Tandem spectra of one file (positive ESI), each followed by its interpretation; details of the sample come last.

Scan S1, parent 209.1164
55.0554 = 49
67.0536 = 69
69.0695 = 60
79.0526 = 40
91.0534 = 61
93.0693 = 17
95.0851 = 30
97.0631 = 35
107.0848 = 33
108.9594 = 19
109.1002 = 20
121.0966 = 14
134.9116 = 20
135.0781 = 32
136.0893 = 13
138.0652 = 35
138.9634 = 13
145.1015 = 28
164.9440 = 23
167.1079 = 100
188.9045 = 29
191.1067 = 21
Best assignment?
Fragments with one fitting formula: 145.1015 C11H13+, 138.0652 C6H8N3O+, 107.0848 C8H11+, 95.0851 C7H11+, 93.0693 C7H9+, 91.0534 C7H7+, 69.0695 C5H9+, 67.0536 C5H7+. Formula: undetermined. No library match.

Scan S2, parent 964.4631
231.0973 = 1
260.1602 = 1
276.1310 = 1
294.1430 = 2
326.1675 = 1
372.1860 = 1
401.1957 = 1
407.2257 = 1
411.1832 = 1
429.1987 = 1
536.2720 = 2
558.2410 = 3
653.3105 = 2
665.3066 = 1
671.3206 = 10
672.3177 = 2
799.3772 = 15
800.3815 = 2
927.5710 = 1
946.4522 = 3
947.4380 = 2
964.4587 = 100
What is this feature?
Losses from the precursor: H2O to 946.4522. Formula: undetermined. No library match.

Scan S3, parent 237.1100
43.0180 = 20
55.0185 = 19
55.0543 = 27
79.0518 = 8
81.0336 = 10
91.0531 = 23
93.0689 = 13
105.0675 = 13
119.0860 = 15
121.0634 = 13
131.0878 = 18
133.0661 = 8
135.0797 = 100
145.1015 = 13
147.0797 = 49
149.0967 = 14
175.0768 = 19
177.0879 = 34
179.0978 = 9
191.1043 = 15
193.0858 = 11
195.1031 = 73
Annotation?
Losses from the precursor: CH2O2 to 191.1043, C2H4O2 to 177.0879, C5H8O4 to 105.0675, C6H10O4 to 91.0531. Fragments with one fitting formula: 81.0336 C5H5O+, 55.0543 C4H7+, 43.0180 C2H3O+. Formula: undetermined. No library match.

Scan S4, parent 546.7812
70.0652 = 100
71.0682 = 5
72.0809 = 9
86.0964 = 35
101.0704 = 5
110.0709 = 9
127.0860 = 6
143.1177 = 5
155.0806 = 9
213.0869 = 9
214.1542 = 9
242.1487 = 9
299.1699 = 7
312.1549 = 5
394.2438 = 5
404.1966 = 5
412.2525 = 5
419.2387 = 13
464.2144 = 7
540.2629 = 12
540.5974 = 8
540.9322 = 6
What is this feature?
Fragments with one fitting formula: 110.0709 C5H8N3+, 86.0964 C5H12N+, 72.0809 C4H10N+, 70.0652 C4H8N+. Formula: undetermined. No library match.

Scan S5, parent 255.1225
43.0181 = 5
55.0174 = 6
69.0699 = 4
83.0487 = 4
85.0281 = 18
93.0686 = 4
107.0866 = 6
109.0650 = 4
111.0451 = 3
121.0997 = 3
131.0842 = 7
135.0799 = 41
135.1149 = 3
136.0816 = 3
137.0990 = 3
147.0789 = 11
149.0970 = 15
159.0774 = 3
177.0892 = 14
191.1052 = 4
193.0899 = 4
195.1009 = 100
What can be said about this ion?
Likely formula C13H18O5 ([M+H]+, ion C13H19O5+). Estimated probability 0.86.
Annotated peaks: 43.0181 C2H3O+ | 55.0174 C3H3O+ | 83.0487 C5H7O+ | 85.0281 C4H5O2+ | 135.0799 C9H11O+ | 195.1009 C11H15O3+ (C2H4O2 lost)

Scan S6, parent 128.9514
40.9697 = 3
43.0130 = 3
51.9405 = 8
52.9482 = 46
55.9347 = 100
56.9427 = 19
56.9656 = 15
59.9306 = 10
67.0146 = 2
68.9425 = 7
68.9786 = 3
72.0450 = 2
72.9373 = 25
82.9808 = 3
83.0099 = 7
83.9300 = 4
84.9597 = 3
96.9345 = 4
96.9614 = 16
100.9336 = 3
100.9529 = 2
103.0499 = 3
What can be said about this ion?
Reads as inorganic or metal-containing ion. Estimated probability 0.80.

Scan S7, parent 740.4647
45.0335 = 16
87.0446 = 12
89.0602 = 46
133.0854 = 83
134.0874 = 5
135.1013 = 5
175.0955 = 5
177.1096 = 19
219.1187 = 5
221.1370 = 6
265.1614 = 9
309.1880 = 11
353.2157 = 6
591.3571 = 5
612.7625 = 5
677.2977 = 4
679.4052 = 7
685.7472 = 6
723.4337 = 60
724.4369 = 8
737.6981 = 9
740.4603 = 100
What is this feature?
[M+NH4]+ of C32H66O17; best candidate, uncertain: HO-PEG16-OH, OCCOCCOCCOCCOCCOCCOCCOCCOCCOCCOCCOCCOCCOCCOCCOCCO. Estimated probability 0.66.
Annotated peaks: 45.0335 C2H5O+ | 87.0446 C4H7O2+ | 89.0602 C4H9O2+ | 133.0854 C6H13O3+ | 135.1013 C6H15O3+ | 175.0955 C8H15O4+ | 221.1370 C10H21O5+ | 353.2157 C16H33O8+ | 591.3571 C26H55O14+ | 723.4337 C32H67O17+ (NH3 lost) | 740.4603 C32H70NO17+ (precursor)
Candidates for C32H66O17 [M+NH4]+, with the chance of each: HO-PEG16-OH, OCCOCCOCCOCCOCCOCCOCCOCCOCCOCCOCCOCCOCCOCCOCCOCCO (0.66) | other (0.34)

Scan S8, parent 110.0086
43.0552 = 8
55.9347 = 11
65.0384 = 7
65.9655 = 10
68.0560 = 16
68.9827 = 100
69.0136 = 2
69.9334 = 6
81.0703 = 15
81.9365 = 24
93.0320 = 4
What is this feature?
Reads as inorganic or metal-containing ion. Estimated probability 0.80.

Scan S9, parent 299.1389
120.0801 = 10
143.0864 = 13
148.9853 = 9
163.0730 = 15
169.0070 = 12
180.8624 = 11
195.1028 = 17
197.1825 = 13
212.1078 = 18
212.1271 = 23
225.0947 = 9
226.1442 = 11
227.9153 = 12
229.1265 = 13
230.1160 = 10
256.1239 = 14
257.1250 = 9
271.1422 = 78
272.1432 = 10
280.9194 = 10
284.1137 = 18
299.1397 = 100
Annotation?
Tentative composition C17H19N2O3+.

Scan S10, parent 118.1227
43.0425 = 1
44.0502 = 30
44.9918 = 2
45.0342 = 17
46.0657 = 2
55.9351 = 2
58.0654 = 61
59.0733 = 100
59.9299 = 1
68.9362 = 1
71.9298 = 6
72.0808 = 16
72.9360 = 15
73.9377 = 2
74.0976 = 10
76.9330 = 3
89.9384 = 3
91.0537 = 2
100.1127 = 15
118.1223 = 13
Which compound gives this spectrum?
[M+H]+ of C6H15NO; best candidate, uncertain: N,N-Diethylethanolamine, CCN(CC)CCO. This spectrum alone may not be enough to confirm it. Estimated probability 0.55.
Annotated peaks: 44.0502 C2H6N+ (C4H10O lost) | 45.0342 C2H5O+ (C4H11N lost) | 58.0654 C3H8N+ (C3H8O lost) | 72.0808 C4H10N+ (C2H6O lost) | 100.1127 C6H14N+ (H2O lost) | 118.1223 C6H16NO+ (precursor)
Candidates for C6H15NO [M+H]+, with the chance of each: N,N-Diethylethanolamine, CCN(CC)CCO (0.55) | other (0.45)

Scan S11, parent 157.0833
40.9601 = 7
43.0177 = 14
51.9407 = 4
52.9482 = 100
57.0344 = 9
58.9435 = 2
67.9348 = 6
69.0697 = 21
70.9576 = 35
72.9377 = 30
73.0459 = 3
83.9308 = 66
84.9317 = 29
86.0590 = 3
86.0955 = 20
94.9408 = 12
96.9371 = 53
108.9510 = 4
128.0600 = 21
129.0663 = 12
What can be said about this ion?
Formula: undetermined. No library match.

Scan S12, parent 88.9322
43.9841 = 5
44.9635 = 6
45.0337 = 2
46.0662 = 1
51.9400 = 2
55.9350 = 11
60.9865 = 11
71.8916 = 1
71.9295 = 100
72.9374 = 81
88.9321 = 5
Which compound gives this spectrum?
Reads as inorganic or metal-containing ion. Estimated probability 0.80.

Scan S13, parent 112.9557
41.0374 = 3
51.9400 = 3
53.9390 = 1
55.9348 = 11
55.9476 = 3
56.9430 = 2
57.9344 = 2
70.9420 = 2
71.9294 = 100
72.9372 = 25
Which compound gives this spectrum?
Reads as inorganic or metal-containing ion. Estimated probability 0.80.

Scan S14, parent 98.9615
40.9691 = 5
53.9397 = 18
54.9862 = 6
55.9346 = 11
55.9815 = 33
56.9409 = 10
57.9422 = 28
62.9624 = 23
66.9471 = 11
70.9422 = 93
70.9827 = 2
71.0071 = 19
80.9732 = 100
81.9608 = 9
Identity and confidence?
Reads as inorganic or metal-containing ion. Estimated probability 0.80.

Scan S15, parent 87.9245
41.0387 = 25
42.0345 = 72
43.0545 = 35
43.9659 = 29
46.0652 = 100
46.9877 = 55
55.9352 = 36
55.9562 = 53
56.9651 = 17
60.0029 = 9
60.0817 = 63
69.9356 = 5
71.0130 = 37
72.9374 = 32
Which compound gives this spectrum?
Formula: undetermined. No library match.

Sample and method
Organism: Homo sapiens
Mass spectrometer: 6545 Q-TOF LC/MS
Study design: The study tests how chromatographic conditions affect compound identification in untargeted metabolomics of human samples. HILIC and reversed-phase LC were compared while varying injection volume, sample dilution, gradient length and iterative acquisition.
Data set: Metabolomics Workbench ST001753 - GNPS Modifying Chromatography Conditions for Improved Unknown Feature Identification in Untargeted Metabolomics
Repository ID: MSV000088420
